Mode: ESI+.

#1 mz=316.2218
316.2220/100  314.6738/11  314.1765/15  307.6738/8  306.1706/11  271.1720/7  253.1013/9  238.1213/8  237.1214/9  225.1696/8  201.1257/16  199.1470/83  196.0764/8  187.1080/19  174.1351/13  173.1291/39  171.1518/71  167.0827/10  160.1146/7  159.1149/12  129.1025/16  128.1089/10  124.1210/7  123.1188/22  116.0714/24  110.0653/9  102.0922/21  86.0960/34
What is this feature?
Best ion formula, uncertain: C15H30N3O4+. This scan alone may not settle the call. It comes off at 2.2 min.

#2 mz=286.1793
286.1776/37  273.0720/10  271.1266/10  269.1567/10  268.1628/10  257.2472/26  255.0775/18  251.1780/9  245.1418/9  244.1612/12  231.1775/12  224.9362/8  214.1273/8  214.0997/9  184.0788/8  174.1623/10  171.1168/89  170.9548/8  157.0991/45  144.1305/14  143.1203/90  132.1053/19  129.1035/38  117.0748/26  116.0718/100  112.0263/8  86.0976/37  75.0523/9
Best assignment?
Best ion formula, uncertain: C13H24N3O4+. This scan alone may not settle the call. Much of the strong signal is not assigned to this ion. It comes off at 2.2 min.

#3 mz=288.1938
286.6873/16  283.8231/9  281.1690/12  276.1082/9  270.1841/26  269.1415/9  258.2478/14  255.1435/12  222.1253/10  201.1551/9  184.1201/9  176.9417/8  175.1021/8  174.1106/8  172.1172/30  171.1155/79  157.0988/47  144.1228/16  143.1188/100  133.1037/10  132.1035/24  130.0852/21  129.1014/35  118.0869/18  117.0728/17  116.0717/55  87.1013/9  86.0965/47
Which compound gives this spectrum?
Ion C13H26N3O4+, likely [M+H]+ of C13H25N3O4; structure open. This scan alone may not settle the call. Estimated probability 0.75. It comes off at 2.2 min.
Peaks:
  m/z 86.0965 C5H12N+
  m/z 116.0717 C5H10NO2+
  m/z 118.0869 C5H12NO2+
  m/z 129.1014 C6H13N2O+
  m/z 130.0852 C6H12NO2+
  m/z 132.1035 C6H14NO2+
  m/z 143.1188 C7H15N2O+
  m/z 174.1106 C8H16NO3+
Structure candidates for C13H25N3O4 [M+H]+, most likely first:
  Ile-Gly-Val, CCC(C)C(N)C(=O)NCC(=O)NC(C(=O)O)C(C)C, p=10%
  Gly-Ile-Val, CCC(C)C(NC(=O)CN)C(=O)NC(C(=O)O)C(C)C, p=6%
  Gly-Leu-Val, CC(C)CC(NC(=O)CN)C(=O)NC(C(=O)O)C(C)C, p=4%
  Leu-Gly-Val, CC(C)CC(N)C(=O)NCC(=O)NC(C(=O)O)C(C)C, p=4%
  not listed, p=76%

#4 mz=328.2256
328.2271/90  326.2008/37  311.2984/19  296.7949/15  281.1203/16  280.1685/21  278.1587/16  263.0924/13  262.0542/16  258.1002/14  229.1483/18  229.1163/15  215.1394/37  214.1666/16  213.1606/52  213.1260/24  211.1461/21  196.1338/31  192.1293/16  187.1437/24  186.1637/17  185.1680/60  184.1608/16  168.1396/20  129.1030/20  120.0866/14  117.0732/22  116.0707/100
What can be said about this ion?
Fragments with one fitting formula: 168.1396 C10H18NO+, 116.0707 C5H10NO2+. It comes off at 2.2 min.

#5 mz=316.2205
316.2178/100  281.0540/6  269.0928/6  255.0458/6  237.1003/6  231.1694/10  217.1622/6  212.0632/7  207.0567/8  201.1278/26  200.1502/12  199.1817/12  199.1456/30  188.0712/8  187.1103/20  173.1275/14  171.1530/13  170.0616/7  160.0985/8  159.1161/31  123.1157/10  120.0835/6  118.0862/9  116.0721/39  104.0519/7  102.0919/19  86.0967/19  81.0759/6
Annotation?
Fragments with one fitting formula: 118.0862 C5H12NO2+, 116.0721 C5H10NO2+, 86.0967 C5H12N+. Possible markers: 86.0967 (leucine or isoleucine immonium). It comes off at 2.2 min.

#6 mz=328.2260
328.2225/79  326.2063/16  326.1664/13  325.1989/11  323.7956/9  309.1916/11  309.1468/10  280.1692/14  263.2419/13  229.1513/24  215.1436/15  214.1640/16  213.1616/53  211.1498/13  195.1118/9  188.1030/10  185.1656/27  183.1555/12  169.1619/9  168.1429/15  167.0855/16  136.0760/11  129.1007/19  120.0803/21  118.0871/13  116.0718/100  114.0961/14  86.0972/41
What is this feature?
Best ion formula, uncertain: C16H30N3O4+. Estimated probability 0.56. It comes off at 2.2 min.
Peaks:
  m/z 86.0972 C5H12N+
  m/z 116.0718 C5H10NO2+
  m/z 118.0871 C5H12NO2+
  m/z 120.0803 C8H10N+
  m/z 129.1007 C6H13N2O+
  m/z 136.0760 C8H10NO+
  m/z 167.0855 C13H11+
  m/z 185.1656 C10H21N2O+
  m/z 188.1030 C7H14N3O3+
  m/z 195.1118 C10H15N2O2+
  m/z 213.1616 C11H21N2O2+
  m/z 215.1436 C15H19O+
  m/z 328.2225 precursor
Structure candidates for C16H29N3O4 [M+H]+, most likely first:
  Ile-Val-Pro, CCC(C)C(N)C(=O)NC(C(=O)N1CCCC1C(=O)O)C(C)C, p=14%
  Leu-Val-Pro, CC(C)CC(N)C(=O)NC(C(=O)N1CCCC1C(=O)O)C(C)C, p=11%
  Val-Leu-Pro, CC(C)CC(NC(=O)C(N)C(C)C)C(=O)N1CCCC1C(=O)O, p=8%
  Val-Ile-Pro, CCC(C)C(NC(=O)C(N)C(C)C)C(=O)N1CCCC1C(=O)O, p=8%
  not listed, p=59%

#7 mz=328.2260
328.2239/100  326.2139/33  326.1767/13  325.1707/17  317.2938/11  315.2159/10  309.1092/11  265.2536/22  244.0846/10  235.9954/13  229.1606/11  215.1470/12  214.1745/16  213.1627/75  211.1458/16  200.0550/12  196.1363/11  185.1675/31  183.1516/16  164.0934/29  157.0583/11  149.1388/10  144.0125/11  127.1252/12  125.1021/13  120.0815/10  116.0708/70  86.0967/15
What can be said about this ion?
The ion is C16H30N3O4+. This scan alone may not settle the call. It comes off at 2.2 min.

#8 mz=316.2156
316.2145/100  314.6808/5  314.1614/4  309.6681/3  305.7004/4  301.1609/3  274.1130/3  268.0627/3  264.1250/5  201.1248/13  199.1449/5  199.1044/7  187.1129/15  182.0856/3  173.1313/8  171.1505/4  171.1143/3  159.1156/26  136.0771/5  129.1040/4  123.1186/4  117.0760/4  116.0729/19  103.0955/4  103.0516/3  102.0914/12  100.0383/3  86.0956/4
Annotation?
Best ion formula, uncertain: C16H30NO5+. This scan alone may not settle the call. It comes off at 2.2 min.

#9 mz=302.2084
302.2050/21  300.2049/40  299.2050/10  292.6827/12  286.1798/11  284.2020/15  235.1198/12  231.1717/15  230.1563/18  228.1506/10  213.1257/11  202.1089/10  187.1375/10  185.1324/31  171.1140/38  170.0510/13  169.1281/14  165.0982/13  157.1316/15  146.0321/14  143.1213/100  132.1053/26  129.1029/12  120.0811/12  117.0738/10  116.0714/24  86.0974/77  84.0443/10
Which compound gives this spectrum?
Ion C14H28N3O4+, likely [M+H]+ of C14H27N3O4; structure open. It comes off at 2.3 min.

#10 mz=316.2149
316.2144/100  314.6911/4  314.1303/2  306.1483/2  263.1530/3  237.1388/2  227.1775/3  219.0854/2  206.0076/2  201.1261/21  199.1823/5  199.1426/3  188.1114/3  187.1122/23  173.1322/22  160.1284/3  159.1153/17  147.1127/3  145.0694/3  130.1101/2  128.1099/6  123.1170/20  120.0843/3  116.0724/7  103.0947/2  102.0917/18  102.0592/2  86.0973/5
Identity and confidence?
Best ion formula, uncertain: C16H30NO5+. This scan alone may not settle the call. Estimated probability 0.66. It comes off at 2.3 min.
Peaks:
  m/z 86.0973 C5H12N+
  m/z 102.0917 C5H12NO+
  m/z 123.1170 C9H15+
  m/z 159.1153 C12H15+
  m/z 173.1322 C13H17+
  m/z 187.1122 C13H15O+
  m/z 201.1261 C14H17O+
  m/z 316.2144 precursor
Structure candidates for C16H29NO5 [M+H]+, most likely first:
  COC(=O)CCC(=O)OCCN1C(C)(C)CC(O)CC1(C)C, p=24%
  C=C(CC(=O)OC)OOCCN1C(C)(C)CC(O)CC1(C)C, p=10%
  not listed, p=66%

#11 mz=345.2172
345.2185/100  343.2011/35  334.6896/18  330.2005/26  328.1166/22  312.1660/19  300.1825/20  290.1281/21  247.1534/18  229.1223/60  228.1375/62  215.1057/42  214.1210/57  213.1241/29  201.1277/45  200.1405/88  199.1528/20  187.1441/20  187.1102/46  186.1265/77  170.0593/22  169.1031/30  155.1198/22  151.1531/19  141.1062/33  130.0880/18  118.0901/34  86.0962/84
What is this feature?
Fragments with one fitting formula: 86.0962 C5H12N+. Possible markers: 86.0962 (leucine or isoleucine immonium). It comes off at 2.3 min.

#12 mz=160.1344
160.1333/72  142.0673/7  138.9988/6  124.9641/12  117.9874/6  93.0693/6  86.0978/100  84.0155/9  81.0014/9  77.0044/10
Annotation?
Best ion formula, uncertain: C8H18NO2+. Estimated probability 0.73. It comes off at 2.3 min.
Peaks:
  m/z 86.0978 C5H12N+ (C3H6O2 lost)
  m/z 93.0693 C7H9+ (CH9NO2 lost)
  m/z 160.1333 precursor

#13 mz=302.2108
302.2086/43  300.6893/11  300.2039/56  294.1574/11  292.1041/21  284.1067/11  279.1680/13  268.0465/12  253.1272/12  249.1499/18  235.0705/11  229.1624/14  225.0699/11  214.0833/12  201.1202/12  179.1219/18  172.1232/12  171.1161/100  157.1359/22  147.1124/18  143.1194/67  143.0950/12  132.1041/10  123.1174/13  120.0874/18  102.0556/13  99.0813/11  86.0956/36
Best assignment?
The ion is C14H28N3O4+. This scan alone may not settle the call. It comes off at 2.3 min.

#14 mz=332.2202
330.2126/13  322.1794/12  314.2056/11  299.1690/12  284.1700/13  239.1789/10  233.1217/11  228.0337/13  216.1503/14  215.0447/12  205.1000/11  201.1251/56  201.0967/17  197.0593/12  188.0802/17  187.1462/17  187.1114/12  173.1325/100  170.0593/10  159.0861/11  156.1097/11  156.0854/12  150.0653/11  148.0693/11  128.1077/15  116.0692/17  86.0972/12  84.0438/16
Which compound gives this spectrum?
Ion C15H30N3O5+, likely [M+H]+ of C15H29N3O5; structure open. This scan alone may not settle the call. Estimated probability 0.71. It comes off at 2.3 min.
Peaks:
  m/z 84.0438 C4H6NO+
  m/z 86.0972 C5H12N+
  m/z 116.0692 C5H10NO2+
  m/z 128.1077 C7H14NO+
  m/z 150.0653 C7H8N3O+
  m/z 170.0593 C11H8NO+
  m/z 173.1325 C13H17+
  m/z 187.1114 C13H15O+
  m/z 187.1462 C14H19+
  m/z 216.1503 C13H18N3+
  m/z 314.2056 C15H28N3O4+ (H2O lost)
Structure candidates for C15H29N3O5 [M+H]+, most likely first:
  Thr-Val-Leu, CC(C)CC(NC(=O)C(NC(=O)C(N)C(C)O)C(C)C)C(=O)O, p=9%
  Ser-Ile-Ile, CCC(C)C(NC(=O)C(NC(=O)C(N)CO)C(C)CC)C(=O)O, p=7%
  Ser-Ile-Leu, CCC(C)C(NC(=O)C(N)CO)C(=O)NC(CC(C)C)C(=O)O, p=7%
  Ser-Leu-Leu, CC(C)CC(NC(=O)C(CC(C)C)NC(=O)C(N)CO)C(=O)O, p=7%
  Ser-Leu-Ile, CCC(C)C(NC(=O)C(CC(C)C)NC(=O)C(N)CO)C(=O)O, p=4%
  not listed, p=66%

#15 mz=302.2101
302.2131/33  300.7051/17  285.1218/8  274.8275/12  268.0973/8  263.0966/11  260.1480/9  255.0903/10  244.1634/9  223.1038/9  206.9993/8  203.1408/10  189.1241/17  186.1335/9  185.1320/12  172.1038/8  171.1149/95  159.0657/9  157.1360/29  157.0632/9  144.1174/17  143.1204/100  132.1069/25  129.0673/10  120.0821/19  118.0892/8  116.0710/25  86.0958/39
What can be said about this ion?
The ion is C14H28N3O4+. This scan alone may not settle the call. It comes off at 2.3 min.

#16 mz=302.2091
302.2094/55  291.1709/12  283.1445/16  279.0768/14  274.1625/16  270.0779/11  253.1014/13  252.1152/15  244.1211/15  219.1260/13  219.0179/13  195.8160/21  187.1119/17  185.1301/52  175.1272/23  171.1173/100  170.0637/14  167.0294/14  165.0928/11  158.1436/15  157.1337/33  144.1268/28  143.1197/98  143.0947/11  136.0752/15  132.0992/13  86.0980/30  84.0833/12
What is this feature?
The ion is C14H28N3O4+. This scan alone may not settle the call. It comes off at 2.3 min.

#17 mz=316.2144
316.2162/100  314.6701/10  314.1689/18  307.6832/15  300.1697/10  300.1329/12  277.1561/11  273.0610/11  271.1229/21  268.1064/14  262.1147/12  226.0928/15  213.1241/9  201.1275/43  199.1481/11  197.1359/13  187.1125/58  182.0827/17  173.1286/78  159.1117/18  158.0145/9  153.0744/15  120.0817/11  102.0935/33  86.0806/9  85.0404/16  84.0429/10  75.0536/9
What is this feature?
Fragments with one fitting formula: 85.0404 C3H5N2O+, 75.0536 C2H7N2O+. It comes off at 2.3 min.

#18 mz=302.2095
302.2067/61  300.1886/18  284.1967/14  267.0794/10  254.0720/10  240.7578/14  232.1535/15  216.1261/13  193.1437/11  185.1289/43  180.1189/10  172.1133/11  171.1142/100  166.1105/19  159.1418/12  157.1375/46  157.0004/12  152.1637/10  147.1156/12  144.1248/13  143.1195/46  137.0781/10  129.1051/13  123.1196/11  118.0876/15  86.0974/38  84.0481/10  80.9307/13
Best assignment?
Ion C14H28N3O4+, likely [M+H]+ of C14H27N3O4; structure open. This scan alone may not settle the call. Estimated probability 0.90. It comes off at 2.3 min.
Peaks:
  m/z 86.0974 C5H12N+
  m/z 118.0876 C5H12NO2+
  m/z 147.1156 C11H15+
  m/z 171.1142 C8H15N2O2+
  m/z 172.1133 C12H14N+
  m/z 185.1289 C9H17N2O2+
  m/z 193.1437 C9H21O4+
  m/z 232.1535 C11H22NO4+ (C3H6N2 lost)
  m/z 284.1967 C14H26N3O3+ (H2O lost)
  m/z 302.2067 precursor
Structure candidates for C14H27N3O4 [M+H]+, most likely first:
  Ala-Leu-Val, CC(C)CC(NC(=O)C(C)N)C(=O)NC(C(=O)O)C(C)C, p=16%
  Ala-Ile-Val, CCC(C)C(NC(=O)C(C)N)C(=O)NC(C(=O)O)C(C)C, p=8%
  Ala-Val-Leu, CC(C)CC(NC(=O)C(NC(=O)C(C)N)C(C)C)C(=O)O, p=3%
  not listed, p=73%

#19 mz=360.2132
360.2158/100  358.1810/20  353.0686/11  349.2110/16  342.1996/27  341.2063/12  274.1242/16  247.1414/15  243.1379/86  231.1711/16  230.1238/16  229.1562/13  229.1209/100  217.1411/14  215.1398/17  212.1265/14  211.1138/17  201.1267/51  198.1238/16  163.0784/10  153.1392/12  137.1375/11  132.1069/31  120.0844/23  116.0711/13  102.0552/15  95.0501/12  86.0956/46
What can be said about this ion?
Ion C16H30N3O6+, likely [M+H]+ of C16H29N3O6; structure open. This scan alone may not settle the call. Estimated probability 0.88. It comes off at 2.4 min.
Peaks:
  m/z 86.0956 C5H12N+
  m/z 95.0501 C6H7O+
  m/z 102.0552 C4H8NO2+
  m/z 116.0711 C5H10NO2+
  m/z 153.1392 C9H17N2+
  m/z 198.1238 C9H16N3O2+
  m/z 201.1267 C14H17O+
  m/z 211.1138 C15H15O+
  m/z 212.1265 C11H18NO3+
  m/z 215.1398 C10H19N2O3+
  m/z 229.1209 C15H17O2+
  m/z 229.1562 C11H21N2O3+
  m/z 231.1711 C11H23N2O3+
  m/z 342.1996 C16H28N3O5+ (H2O lost)
  m/z 360.2158 precursor

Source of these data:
Organism: Mus musculus
Acquired on: maXis
Preparation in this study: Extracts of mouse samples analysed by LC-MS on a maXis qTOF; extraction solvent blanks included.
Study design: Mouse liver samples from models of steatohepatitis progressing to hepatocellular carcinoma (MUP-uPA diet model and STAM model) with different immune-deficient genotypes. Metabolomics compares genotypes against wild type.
Model: MUP-uPA
Genotype: Cd8a knockout
Dataset: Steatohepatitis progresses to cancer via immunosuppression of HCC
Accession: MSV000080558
